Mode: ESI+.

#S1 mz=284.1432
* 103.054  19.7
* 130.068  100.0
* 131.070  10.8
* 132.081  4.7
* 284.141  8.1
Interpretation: Candidate ion formulas, none certain: C13H22N3O2S+, score 0.08. Low-mass fragments fit 103.054 C8H7+. It comes off at 8.6 min.

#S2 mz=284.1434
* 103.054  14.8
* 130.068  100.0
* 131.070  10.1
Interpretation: Candidate ion formulas, none certain: C13H22N3O2S+, score 0.09. It comes off at 9.3 min.

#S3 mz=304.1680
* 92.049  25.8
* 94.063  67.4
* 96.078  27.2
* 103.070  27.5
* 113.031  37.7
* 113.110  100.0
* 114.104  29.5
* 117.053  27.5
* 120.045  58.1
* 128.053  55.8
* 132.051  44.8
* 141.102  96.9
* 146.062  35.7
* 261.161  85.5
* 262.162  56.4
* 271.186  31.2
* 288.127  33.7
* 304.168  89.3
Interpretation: Neutral losses: HNCO to 261.161. Low-mass fragments fit 92.049 C6H6N+. It comes off at 11.4 min.

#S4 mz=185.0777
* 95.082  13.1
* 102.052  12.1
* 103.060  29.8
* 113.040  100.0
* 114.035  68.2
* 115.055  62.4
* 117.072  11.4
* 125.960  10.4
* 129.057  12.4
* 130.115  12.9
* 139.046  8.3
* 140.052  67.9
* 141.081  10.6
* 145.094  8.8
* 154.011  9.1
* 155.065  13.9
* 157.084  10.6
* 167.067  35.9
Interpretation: Neutral losses: CH2O to 155.065. It comes off at 11.1 min.

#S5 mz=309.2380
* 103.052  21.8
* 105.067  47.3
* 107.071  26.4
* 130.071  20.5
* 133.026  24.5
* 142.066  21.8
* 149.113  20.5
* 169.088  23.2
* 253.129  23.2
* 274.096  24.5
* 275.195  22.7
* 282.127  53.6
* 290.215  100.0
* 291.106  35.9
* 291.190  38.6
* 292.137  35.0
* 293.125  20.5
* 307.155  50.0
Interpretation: Low-mass fragments fit 107.071 C4H11O3+. It comes off at 10.8 min.

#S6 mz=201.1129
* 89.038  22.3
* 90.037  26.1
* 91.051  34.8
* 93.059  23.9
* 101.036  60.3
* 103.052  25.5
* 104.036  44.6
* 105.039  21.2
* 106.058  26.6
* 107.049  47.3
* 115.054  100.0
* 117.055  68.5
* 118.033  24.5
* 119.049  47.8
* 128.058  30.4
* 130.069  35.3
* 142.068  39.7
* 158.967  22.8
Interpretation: Low-mass fragments fit 117.055 C5H9O3+. It comes off at 11.9 min.

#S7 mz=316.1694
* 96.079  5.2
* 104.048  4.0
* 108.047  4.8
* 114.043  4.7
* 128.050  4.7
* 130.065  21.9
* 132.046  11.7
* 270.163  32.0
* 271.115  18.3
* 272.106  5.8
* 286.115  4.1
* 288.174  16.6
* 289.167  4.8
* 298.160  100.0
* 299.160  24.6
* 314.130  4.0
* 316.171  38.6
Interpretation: Neutral losses: CH2O2 to 270.163. Low-mass fragments fit 130.065 C9H8N+. It comes off at 9.5 min.

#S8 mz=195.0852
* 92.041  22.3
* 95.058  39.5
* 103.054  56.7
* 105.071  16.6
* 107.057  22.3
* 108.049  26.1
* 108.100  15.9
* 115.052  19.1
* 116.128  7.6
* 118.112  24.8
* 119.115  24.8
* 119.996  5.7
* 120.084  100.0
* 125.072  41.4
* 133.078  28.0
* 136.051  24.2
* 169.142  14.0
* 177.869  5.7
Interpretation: Low-mass fragments fit 125.072 C6H9N2O+, 105.071 C8H9+, 103.054 C8H7+. It comes off at 8.4 min.

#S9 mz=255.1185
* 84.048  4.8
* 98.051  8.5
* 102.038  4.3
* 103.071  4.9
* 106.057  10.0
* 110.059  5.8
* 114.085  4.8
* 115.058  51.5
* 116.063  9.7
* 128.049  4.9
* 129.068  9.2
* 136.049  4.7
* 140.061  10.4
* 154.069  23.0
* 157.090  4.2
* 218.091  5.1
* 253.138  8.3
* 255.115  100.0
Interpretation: Candidate ion formulas, none certain: C12H19N2O2S+, score 0.14. It comes off at 8.2 min.

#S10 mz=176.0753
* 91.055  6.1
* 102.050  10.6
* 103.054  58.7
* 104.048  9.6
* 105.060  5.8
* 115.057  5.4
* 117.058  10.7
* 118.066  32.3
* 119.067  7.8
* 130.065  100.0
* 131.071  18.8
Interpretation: No annotation. It comes off at 8.7 min.

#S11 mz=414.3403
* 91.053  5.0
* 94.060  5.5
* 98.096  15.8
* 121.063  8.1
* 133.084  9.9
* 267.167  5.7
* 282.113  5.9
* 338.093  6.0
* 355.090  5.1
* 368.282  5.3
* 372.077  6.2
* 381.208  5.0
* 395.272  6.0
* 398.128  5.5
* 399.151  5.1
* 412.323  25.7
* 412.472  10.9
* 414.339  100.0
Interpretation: Ion formula probably C27H44NO2+. It comes off at 9.7 min.

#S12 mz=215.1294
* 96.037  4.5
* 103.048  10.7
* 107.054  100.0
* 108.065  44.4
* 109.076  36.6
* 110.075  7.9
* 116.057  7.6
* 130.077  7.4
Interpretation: Low-mass fragments fit 109.076 C6H9N2+. It comes off at 11.2 min.

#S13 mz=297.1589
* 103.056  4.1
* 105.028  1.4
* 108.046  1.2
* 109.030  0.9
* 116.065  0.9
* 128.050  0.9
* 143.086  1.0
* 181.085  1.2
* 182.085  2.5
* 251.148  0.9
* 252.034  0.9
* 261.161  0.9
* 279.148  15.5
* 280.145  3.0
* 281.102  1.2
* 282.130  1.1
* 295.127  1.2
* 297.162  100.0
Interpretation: Low-mass fragments fit 143.086 C11H11+, 128.050 C9H6N+. It comes off at 9.6 min.

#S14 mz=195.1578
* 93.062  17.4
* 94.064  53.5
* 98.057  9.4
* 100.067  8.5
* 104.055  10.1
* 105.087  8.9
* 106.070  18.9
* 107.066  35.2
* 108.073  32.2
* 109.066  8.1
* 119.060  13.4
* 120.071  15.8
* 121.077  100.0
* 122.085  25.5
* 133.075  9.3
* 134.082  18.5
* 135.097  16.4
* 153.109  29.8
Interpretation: Neutral losses: C3H6 to 153.109. It comes off at 11.7 min.

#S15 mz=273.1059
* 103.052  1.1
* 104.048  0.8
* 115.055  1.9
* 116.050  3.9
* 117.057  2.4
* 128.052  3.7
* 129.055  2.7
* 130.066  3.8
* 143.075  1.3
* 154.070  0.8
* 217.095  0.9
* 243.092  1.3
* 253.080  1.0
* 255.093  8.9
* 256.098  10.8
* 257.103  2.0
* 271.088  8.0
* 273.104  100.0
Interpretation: Neutral losses: H2O to 255.093. Low-mass fragments fit 130.066 C9H8N+, 116.050 C8H6N+, 115.055 C9H7+. It comes off at 11.1 min.

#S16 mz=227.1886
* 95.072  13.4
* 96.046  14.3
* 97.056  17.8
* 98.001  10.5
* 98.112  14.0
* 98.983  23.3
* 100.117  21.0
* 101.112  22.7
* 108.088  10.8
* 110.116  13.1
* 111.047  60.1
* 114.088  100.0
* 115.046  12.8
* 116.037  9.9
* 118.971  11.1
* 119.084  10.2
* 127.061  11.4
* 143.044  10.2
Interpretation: Low-mass fragments fit 96.046 C5H6NO+. It comes off at 10.9 min.

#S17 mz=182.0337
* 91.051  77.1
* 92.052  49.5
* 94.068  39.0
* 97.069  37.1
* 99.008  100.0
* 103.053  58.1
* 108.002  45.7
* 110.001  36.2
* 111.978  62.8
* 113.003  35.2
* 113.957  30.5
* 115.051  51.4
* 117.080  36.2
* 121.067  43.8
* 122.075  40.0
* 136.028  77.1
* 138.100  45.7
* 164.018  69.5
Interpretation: Neutral losses: CH2O2 to 136.028. It comes off at 8.5 min.

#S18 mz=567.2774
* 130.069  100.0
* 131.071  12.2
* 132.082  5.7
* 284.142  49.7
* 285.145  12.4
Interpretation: Composition C32H35N6O4+; not identified further. Much of the strong signal is not assigned to this ion. It comes off at 9.4 min.

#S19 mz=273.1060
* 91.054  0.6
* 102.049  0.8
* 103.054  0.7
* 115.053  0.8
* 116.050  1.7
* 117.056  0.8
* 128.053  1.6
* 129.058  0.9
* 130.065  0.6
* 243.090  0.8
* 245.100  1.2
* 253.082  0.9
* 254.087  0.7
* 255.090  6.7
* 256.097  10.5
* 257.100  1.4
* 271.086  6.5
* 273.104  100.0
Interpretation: Low-mass fragments fit 116.050 C8H6N+, 103.054 C8H7+. It comes off at 10.5 min.

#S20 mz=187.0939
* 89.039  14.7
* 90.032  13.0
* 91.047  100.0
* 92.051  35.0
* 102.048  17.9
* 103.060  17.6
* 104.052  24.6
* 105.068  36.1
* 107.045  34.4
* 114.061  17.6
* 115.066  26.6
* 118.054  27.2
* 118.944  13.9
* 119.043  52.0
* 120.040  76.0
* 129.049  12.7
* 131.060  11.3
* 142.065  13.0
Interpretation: Unknown. It comes off at 10.4 min.

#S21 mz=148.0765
* 102.050  22.4
* 103.055  100.0 "C8H7+ loss of CH3NO"
* 111.575  4.4
* 131.048  21.2
Interpretation: Composition C9H10NO+; not identified further. It comes off at 9.6 min.

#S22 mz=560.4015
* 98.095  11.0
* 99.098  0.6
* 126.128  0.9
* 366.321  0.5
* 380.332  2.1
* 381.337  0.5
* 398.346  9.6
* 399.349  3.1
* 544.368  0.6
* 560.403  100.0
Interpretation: Neutral losses: C6H10O5 to 398.346, C6H12O6 to 380.332. Low-mass fragments fit 126.128 C8H16N+. It comes off at 10.6 min.

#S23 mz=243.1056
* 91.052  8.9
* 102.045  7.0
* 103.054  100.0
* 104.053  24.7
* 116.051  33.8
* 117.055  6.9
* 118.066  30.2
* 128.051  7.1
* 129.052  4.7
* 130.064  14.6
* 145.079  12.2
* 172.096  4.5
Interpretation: Not annotated. It comes off at 9.8 min.

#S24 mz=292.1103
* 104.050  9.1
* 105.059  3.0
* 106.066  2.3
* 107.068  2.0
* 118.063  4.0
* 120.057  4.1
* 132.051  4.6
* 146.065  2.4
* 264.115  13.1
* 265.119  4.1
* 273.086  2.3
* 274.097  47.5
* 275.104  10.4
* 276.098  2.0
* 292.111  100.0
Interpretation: Candidate ion formulas, none certain: C17H14N3O2+, score 0.87. The first would be C17H13N3O2 as [M+H]+. Assuming C17H14N3O2+: fragments: 274.097 C17H12N3O+, 264.115 C16H14N3O+, 120.057 C6H6N3+, 106.066 C7H8N+, 104.050 C7H6N+. Neutral losses: H2O to 274.097. It comes off at 11.7 min.

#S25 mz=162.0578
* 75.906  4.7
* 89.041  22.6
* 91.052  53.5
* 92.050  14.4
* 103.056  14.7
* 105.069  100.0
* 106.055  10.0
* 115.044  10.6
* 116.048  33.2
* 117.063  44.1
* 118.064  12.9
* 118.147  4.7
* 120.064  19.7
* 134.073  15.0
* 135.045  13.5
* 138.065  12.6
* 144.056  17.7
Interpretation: Neutral losses: HCN to 135.045. It comes off at 9.6 min.

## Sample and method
Acquired on: micrOTOF-Q II
Preparation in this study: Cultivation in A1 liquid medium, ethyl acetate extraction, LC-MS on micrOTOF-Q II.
Medium: A1 liquid medium
Extract: ethyl acetate
Run type: medium control
Material: culture extract
Dataset: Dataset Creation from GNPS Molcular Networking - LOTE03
Tags: Marine, Bacteria
